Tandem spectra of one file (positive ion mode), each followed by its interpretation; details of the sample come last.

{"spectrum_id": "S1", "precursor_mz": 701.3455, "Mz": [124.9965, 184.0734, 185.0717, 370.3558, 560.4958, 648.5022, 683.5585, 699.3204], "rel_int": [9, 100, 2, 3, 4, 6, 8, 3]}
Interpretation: Formula candidates: C38H49ClF3N4O3+, score 0.40. It comes off at 343 s.

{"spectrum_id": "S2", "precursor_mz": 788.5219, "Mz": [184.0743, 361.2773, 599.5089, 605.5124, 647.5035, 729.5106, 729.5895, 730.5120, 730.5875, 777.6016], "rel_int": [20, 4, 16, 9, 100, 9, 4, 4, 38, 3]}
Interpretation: Ion formula probably C45H75NO8P+. It comes off at 351 s.
Peak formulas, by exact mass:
647.5035: C43H67O4+
605.5124: C38H69O5+
184.0743: C12H10NO+

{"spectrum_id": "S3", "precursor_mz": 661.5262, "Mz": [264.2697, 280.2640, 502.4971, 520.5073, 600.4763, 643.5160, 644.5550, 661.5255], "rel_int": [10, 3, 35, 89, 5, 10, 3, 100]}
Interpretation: Probably PE-Cer 34:1;O2, C36H73N2O6P, as [M+H]+. It comes off at 353 s.
Peak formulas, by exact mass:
661.5255: C36H74N2O6P+ precursor
643.5160: C36H72N2O5P+
600.4763: C34H67NO5P+
520.5073: C34H66NO2+
502.4971: C34H64NO+

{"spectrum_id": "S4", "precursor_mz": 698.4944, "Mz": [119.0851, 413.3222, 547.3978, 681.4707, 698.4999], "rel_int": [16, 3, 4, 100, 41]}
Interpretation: Ion formula probably C42H68NO7+. It comes off at 366 s.
Chance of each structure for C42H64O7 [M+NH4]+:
CCCCCCCCCCCCCCCCCC(=O)OCC(O)C1OC(c2ccc(C)c(C)c2)OC2COC(c3ccc(C)c(C)c3)OC21 (0.14)
not listed (0.86)
Peak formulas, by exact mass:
698.4999: C42H68NO7+ precursor
681.4707: C42H65O7+
119.0851: C9H11+

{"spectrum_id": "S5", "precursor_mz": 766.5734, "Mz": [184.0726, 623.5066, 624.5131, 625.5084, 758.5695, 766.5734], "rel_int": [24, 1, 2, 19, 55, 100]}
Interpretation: Ion formula C44H81NO7P+; adduct and structure open. It comes off at 369 s.

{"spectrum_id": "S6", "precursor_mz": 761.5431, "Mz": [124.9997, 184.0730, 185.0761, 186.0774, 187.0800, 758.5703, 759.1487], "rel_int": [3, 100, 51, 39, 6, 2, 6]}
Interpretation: Ion formula probably C40H78N2O9P+. It comes off at 371 s.
Peak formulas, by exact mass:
186.0774: C11H10N2O+•
185.0761: C4H13N2O6+
184.0730: C5H15NO4P+

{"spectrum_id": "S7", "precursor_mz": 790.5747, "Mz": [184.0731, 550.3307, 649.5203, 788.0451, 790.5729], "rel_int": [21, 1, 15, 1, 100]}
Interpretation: Probably PC O-38:7, C46H80NO7P, as [M+H]+. It comes off at 379 s.
Peak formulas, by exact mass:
790.5729: C46H81NO7P+ precursor
649.5203: C43H69O4+
550.3307: C30H49NO6P+
184.0731: C5H15NO4P+

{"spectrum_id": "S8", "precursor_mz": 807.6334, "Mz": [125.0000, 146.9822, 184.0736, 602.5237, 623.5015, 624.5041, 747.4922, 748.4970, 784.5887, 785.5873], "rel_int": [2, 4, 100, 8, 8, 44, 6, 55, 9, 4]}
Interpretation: Tentatively the lipid SM 42:5;O2 (C47H87N2O6P, [M+H]+). It comes off at 380 s.
Peak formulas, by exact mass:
602.5237: C35H73NO4P+
184.0736: C5H15NO4P+

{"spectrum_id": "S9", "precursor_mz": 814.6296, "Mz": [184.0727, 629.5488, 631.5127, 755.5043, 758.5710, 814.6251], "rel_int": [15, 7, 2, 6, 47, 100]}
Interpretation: Ion formula probably C46H89NO8P+. It comes off at 382 s.
Peak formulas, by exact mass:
814.6251: C46H89NO8P+ precursor
758.5710: C42H81NO8P+
629.5488: C41H73O4+
184.0727: C5H15NO4P+

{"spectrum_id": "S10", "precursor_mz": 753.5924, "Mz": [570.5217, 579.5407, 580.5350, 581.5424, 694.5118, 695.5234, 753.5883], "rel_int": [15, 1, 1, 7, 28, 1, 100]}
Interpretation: Probably SM 36:1;O2, C41H83N2O6P, as [M+Na]+. It comes off at 387 s.
Peak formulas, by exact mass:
753.5883: C41H83N2NaO6P+ precursor
694.5118: C38H74NNaO6P+

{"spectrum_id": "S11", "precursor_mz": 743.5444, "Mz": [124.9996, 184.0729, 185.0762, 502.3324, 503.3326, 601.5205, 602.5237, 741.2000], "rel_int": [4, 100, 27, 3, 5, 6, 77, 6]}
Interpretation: Ion formula probably C41H77NO8P+. Likely class: Glycerophospholipids. The selected precursor is its M+1 isotope peak. It comes off at 388 s.

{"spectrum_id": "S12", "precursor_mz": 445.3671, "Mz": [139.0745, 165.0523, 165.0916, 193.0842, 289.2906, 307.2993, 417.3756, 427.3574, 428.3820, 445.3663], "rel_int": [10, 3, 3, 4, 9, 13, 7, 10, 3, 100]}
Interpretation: Formula candidates: C29H49O3+, score 0.90. If C29H49O3+: fragments: 427.3574 C29H47O2+, 307.2993 C21H39O+, 165.0916 C10H13O2+, 139.0745 C8H11O2+. It comes off at 403 s.

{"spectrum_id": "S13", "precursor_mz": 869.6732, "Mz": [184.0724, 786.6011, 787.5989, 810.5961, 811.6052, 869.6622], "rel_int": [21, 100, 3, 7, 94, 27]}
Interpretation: Likely formula C49H90NO8P ([M+NH4]+, ion C49H94N2O8P+). It comes off at 405 s.
Peak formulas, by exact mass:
869.6622: C49H94N2O8P+ precursor
811.6052: C46H86NO8P+•
810.5961: C46H85NO8P+
786.6011: C44H85NO8P+
184.0724: C5H15NO4P+

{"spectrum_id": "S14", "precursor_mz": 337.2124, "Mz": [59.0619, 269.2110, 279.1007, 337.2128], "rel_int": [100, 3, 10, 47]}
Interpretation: Ion formula probably C18H29N2O4+. Some main peaks are unassigned, so the spectrum may be mixed. It comes off at 414 s.

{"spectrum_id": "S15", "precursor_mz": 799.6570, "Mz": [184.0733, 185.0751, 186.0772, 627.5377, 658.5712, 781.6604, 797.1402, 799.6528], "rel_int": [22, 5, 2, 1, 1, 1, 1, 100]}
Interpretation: Tentatively the lipid SM 41:3;O2 (C46H89N2O6P, [M+H]+). The selected precursor is its M+2 isotope peak. It comes off at 417 s.

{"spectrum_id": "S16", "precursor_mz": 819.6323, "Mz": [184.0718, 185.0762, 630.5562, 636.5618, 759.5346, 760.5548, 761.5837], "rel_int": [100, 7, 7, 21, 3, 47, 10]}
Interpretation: Ion formula probably C46H89N2NaO6P+. Another ion of the same compound would help confirm this. It comes off at 418 s.

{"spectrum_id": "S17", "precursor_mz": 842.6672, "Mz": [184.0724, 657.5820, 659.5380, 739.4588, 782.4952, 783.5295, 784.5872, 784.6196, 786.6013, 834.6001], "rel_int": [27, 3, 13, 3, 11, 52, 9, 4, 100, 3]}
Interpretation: Likely formula C48H92NO8P ([M+H]+, ion C48H93NO8P+). Likely class: Glycerophospholipids. It comes off at 418 s.
Peak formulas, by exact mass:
786.6013: C44H85NO8P+
784.5872: C44H83NO8P+
659.5380: C38H76O6P+
184.0724: C5H15NO4P+

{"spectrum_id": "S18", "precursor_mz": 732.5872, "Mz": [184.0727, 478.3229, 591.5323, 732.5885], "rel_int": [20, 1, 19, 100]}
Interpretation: Probably PC O-33:1, C41H82NO7P, as [M+H]+. It comes off at 419 s.
Peak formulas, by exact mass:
732.5885: C41H83NO7P+ precursor
591.5323: C38H71O4+
184.0727: C5H15NO4P+

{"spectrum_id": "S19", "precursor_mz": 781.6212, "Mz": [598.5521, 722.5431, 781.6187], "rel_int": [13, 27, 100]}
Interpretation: Likely formula C43H87N2O6P ([M+Na]+, ion C43H87N2NaO6P+). It comes off at 427 s.
Peak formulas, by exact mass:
781.6187: C43H87N2NaO6P+ precursor
722.5431: C40H78NNaO6P+

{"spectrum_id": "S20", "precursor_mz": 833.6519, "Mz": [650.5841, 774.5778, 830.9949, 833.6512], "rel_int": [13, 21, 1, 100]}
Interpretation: Probably SM 42:3;O2, C47H91N2O6P, as [M+Na]+. It comes off at 435 s.
Peak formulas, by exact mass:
833.6512: C47H91N2NaO6P+ precursor
774.5778: C44H82NNaO6P+

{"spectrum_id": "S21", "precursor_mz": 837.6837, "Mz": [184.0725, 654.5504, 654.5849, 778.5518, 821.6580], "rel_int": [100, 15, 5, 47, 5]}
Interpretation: Probably SM 44:4;O2, C49H93N2O6P, as [M+H]+. It comes off at 443 s.
Peak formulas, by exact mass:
184.0725: C5H15NO4P+

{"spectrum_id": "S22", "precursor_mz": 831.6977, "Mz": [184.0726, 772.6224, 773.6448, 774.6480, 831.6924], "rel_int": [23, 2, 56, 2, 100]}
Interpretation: Ion formula C47H96N2O7P+; adduct and structure open. This scan alone may not settle the call. It comes off at 445 s.

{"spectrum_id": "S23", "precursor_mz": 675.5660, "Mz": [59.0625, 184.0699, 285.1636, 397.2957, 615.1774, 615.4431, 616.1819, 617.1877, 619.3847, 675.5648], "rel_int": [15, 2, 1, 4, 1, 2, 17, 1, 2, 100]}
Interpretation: Ion formula probably C41H75N2O5+. Another ion of the same compound would help confirm this. It comes off at 448 s.

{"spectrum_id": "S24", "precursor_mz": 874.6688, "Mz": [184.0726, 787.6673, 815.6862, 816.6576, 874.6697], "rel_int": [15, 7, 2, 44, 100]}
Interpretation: Ion formula probably C52H93NO7P+. It comes off at 456 s.
Peak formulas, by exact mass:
874.6697: C52H93NO7P+ precursor
816.6576: C50H91NO5P+
184.0726: C5H15NO4P+

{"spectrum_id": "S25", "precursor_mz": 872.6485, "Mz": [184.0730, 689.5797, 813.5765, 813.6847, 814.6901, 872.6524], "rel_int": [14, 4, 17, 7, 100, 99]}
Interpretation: Ion formula C50H92NNaO7P+; adduct and structure open. It comes off at 462 s.

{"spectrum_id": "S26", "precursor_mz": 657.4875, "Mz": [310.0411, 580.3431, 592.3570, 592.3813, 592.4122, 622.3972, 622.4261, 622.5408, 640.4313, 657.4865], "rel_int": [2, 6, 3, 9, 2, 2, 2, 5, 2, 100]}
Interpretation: Ion formula probably C39H70KO5+. Another ion of the same compound would help confirm this. It comes off at 465 s.

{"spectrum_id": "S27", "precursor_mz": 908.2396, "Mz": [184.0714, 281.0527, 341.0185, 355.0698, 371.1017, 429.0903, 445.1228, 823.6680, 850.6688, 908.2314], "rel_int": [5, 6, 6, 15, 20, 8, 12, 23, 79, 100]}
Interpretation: Likely siloxane background ion. This scan alone may not settle the call. It comes off at 471 s.

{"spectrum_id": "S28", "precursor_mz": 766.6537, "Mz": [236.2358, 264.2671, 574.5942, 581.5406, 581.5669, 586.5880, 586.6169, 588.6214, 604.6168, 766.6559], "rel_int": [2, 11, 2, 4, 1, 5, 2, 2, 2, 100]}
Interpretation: Likely formula C46H89NO8 ([M+H-H2O]+, ion C46H88NO7+). This scan alone may not settle the call. It comes off at 474 s.
Peak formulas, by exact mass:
766.6559: C46H88NO7+ precursor
586.5880: C40H76NO+
574.5942: C39H76NO+
264.2671: C18H34N+
236.2358: C16H30N+

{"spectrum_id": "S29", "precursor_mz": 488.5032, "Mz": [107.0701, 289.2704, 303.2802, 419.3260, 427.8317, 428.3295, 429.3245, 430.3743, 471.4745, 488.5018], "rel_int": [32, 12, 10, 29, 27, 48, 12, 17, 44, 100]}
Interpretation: Precursor loses NH3 to 471.4745. By mass alone: 107.0701 C4H11O3+. It comes off at 484 s.

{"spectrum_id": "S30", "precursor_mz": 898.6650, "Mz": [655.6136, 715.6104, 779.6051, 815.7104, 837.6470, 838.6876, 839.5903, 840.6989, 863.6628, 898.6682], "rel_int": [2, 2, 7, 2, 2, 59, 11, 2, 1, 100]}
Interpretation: Ion formula probably C52H94NNaO7P+. It comes off at 485 s.

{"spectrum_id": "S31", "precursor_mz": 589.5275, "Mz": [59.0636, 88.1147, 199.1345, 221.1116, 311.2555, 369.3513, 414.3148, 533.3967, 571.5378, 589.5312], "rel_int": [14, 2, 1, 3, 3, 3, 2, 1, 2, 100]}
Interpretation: Ion formula probably C37H69N2O3+. Another ion of the same compound would help confirm this. It comes off at 492 s.

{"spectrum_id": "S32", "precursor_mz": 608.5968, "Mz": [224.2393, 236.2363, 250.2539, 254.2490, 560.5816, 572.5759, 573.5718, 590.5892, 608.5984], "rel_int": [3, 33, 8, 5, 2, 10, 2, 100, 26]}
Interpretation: Tentatively the lipid Cer 39:1;O2 (C39H77NO3, [M+H]+). It comes off at 495 s.
Peak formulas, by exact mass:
608.5984: C39H78NO3+ precursor
590.5892: C39H76NO2+
572.5759: C39H74NO+
236.2363: C16H30N+

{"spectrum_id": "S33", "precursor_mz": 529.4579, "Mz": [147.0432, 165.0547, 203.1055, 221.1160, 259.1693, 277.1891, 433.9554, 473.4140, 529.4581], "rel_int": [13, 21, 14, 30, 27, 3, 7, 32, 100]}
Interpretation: Ion formula C35H61O3+; adduct and structure open. It comes off at 502 s.
Peak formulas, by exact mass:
529.4581: C35H61O3+ precursor
259.1693: C17H23O2+
221.1160: C13H17O3+
203.1055: C13H15O2+
165.0547: C9H9O3+
147.0432: C9H7O2+

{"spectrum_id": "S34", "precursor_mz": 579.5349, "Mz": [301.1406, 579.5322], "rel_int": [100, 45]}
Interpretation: Ion formula probably C37H71O4+. Another ion of the same compound would help confirm this. It comes off at 506 s.

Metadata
Run type: pooled QC
Method: QTOF positive mode
Data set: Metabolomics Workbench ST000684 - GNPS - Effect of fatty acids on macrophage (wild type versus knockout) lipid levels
